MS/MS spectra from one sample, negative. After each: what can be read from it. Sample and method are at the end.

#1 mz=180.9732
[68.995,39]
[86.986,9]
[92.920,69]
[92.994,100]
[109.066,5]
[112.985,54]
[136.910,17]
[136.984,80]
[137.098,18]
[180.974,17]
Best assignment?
Likely Trifluoroacetic acid, O=C(O)C(F)(F)F (C2HF3O2, [M-H+HCOONa]-). This ion alone may not settle the call. (p = 0.73). It comes off at 8.4 min. Collision energy 40.
Peak assignments: 68.995 CF3-; 86.986 CHFNaO2- loss of C2F2O2; 112.985 C2F3O2- loss of CHNaO2; 136.984 C2HF3NaO2- loss of CO2; 180.974 C3HF3NaO4- (precursor)

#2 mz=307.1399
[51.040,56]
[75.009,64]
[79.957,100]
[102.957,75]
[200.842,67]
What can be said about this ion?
Composition C13H23O8-; not identified further. This ion alone may not settle the call. Much of the strong signal is not assigned to this ion. It comes off at 8.4 min. Collision energy 40.

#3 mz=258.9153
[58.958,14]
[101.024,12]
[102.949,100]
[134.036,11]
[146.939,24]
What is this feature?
Likely inorganic or metal-containing ion. (p = 0.80). It comes off at 8.1 min. Collision energy 40.

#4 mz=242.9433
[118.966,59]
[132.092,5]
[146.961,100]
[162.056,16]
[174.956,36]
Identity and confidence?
Likely inorganic or metal-containing ion. (p = 0.80). It comes off at 8.2 min. Collision energy 40.

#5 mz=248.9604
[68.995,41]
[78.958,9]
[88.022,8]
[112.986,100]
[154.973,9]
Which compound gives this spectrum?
Likely inorganic or metal-containing ion. (p = 0.80). It comes off at 8.4 min. Collision energy 40.

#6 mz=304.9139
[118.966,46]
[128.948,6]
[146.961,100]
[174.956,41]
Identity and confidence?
Likely inorganic or metal-containing ion. (p = 0.80). It comes off at 8.5 min. Collision energy 40.

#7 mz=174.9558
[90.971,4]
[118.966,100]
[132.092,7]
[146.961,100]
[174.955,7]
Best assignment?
Probably not a sample metabolite as such: calcium adduct ion, CaC3H3O6-. (p = 0.89). It comes off at 8.2 min. Collision energy 40.

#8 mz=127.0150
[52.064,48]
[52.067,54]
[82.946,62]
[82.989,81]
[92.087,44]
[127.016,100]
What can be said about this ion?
Ion formula probably C4H3N2O3-. The spectrum may be mixed. It comes off at 8.2 min. Collision energy 40.

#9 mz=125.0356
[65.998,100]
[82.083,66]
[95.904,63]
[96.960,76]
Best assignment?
C5H5N2O2-; most likely C5H6N2O2 as [M-H]-. No structure assigned. Much of the strong signal is not assigned to this ion. It comes off at 8.2 min. Collision energy 40.

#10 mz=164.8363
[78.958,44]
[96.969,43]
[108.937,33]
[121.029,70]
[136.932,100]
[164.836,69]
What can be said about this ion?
Likely inorganic or metal-containing ion. (p = 0.80) The spectrum may be mixed. It comes off at 8.2 min. Collision energy 40.

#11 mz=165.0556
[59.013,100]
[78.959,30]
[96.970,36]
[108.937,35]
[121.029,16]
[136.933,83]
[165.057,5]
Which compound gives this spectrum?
Composition C9H9O3-; not identified further. The spectrum may be mixed. It comes off at 8.5 min. Collision energy 40.

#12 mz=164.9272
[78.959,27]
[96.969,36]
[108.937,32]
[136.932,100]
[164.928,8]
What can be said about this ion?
Likely inorganic or metal-containing ion. (p = 0.80). It comes off at 8.4 min. Collision energy 40.

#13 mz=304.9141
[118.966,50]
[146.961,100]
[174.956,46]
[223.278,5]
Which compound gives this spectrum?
Likely inorganic or metal-containing ion. (p = 0.80). It comes off at 8.1 min. Collision energy 40.

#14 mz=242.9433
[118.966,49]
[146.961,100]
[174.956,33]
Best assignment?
Likely inorganic or metal-containing ion. (p = 0.80). It comes off at 8.4 min. Collision energy 40.

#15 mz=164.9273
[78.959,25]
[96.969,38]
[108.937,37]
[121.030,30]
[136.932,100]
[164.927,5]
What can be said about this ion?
Likely inorganic or metal-containing ion. (p = 0.80). It comes off at 8.3 min. Collision energy 40.

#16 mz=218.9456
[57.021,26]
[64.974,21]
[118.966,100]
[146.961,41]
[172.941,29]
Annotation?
Likely inorganic or metal-containing ion. (p = 0.65). It comes off at 8.5 min. Collision energy 40.

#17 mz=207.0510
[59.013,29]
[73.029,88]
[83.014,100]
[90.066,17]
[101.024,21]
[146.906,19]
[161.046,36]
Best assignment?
Composition C7H11O7-; not identified further. A better scan would help confirm this. (p = 0.98). It comes off at 8.3 min. Collision energy 40.
Peak assignments: 59.013 C2H3O2-; 73.029 C3H5O2-; 83.014 C4H3O2-; 101.024 C4H5O3-; 161.046 C6H9O5- loss of CH2O2

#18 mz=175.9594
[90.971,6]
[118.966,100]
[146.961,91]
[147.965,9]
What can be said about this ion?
Likely inorganic or metal-containing ion. (p = 0.80). It comes off at 8.3 min. Collision energy 40.

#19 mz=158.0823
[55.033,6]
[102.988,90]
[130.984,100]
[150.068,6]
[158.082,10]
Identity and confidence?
Ion formula probably C7H12NO3-. Much of the strong signal is not assigned to this ion. It comes off at 8.3 min. Collision energy 40.

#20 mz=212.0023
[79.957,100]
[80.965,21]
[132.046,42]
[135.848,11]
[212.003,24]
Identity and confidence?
[M-H]- of C8H7NO4S; best candidate, uncertain: Indoxyl sulfate, O=S(=O)(O)Oc1c[nH]c2ccccc12. Likely class: Organic sulfuric acids and derivatives. (p = 0.64). It comes off at 8.4 min. Collision energy 40.
Peak assignments: 80.965 HO3S-; 132.046 C8H6NO- loss of SO3; 212.003 C8H6NO4S- (precursor)
Candidates for C8H7NO4S [M-H]-, with the chance of each: 64% Indoxyl sulfate, O=S(=O)(O)Oc1c[nH]c2ccccc12; 3% O=S(=O)(O)Oc1ccc2[nH]ccc2c1 (in silico); 33% none of these

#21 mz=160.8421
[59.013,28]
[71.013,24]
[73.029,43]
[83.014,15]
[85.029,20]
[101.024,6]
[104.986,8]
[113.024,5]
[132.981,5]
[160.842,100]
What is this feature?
Unknown. The spectrum may be mixed. It comes off at 8.4 min. Collision energy 40.

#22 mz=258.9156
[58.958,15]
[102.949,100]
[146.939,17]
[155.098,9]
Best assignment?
Likely inorganic or metal-containing ion. (p = 0.80). It comes off at 8.3 min. Collision energy 40.

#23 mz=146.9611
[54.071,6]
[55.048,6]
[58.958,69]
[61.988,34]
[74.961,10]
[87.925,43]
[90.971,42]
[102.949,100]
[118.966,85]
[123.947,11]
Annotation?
Likely inorganic or metal-containing ion. (p = 0.80) The spectrum may be mixed. It comes off at 8.2 min. Collision energy 40.

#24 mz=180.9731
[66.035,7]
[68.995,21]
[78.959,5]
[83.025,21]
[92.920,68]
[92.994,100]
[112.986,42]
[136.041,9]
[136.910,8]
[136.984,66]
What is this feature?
Likely Trifluoroacetic acid, O=C(O)C(F)(F)F (C2HF3O2, [M-H+HCOONa]-). This ion alone may not settle the call. (p = 0.73). It comes off at 8.3 min. Collision energy 40.
Peak assignments: 68.995 CF3-; 112.986 C2F3O2- loss of CHNaO2; 136.984 C2HF3NaO2- loss of CO2

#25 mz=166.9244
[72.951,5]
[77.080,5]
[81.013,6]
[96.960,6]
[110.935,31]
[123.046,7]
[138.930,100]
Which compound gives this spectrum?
Likely inorganic or metal-containing ion. (p = 0.80). It comes off at 8.6 min. Collision energy 40.

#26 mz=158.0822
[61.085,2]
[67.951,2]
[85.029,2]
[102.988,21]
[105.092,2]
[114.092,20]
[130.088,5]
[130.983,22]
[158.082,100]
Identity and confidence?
C7H12NO3-; most likely C7H13NO3 as [M-H]-. No structure assigned. It comes off at 8.1 min. Collision energy 40.

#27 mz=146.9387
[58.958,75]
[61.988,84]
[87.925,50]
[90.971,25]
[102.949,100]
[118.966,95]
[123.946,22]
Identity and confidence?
Likely inorganic or metal-containing ion. (p = 0.80). It comes off at 8.5 min. Collision energy 40.

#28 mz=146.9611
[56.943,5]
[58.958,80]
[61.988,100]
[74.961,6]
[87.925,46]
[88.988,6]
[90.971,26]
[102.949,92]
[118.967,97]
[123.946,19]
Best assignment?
Likely inorganic or metal-containing ion. (p = 0.80) The spectrum may be mixed. It comes off at 8.4 min. Collision energy 40.

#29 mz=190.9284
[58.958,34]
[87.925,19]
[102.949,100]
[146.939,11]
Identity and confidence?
Likely inorganic or metal-containing ion. (p = 0.80). It comes off at 8.2 min. Collision energy 40.

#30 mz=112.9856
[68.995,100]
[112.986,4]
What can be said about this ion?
Likely Trifluoroacetic acid, O=C(O)C(F)(F)F (C2HF3O2, [M-H]-). Likely class: Carboxylic acids and derivatives. (p = 0.81). It comes off at 8.3 min. Collision energy 40.
Peak assignments: 68.995 CF3- loss of CO2; 112.986 C2F3O2- (precursor)
Candidates for C2HF3O2 [M-H]-, with the chance of each: 81% Trifluoroacetic acid, O=C(O)C(F)(F)F; 19% none of these

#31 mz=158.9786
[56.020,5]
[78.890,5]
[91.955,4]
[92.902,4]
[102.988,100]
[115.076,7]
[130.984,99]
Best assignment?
Probably not a sample metabolite as such: magnesium adduct ion, MgC3H3O6-. (p = 0.86). It comes off at 8.3 min. Collision energy 40.

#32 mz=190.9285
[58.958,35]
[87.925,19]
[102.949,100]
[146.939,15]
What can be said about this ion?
Likely inorganic or metal-containing ion. (p = 0.80). It comes off at 8.4 min. Collision energy 40.

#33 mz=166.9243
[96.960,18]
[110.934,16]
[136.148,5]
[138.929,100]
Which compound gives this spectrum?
Likely inorganic or metal-containing ion. (p = 0.80). It comes off at 8.3 min. Collision energy 40.

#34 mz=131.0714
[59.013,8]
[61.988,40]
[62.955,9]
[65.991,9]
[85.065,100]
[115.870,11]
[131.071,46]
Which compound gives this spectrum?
Composition C6H11O3-; not identified further. A better scan would help confirm this. (p = 0.98). It comes off at 8.4 min. Collision energy 40.
Peak assignments: 59.013 C2H3O2- loss of C4H8O; 85.065 C5H9O- loss of CH2O2; 131.071 C6H11O3- (precursor)

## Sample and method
Organism or sample type: Canis lupus familiaris
Instrument: Thermo Q Exactive Orbitrap
Material: serum
Sample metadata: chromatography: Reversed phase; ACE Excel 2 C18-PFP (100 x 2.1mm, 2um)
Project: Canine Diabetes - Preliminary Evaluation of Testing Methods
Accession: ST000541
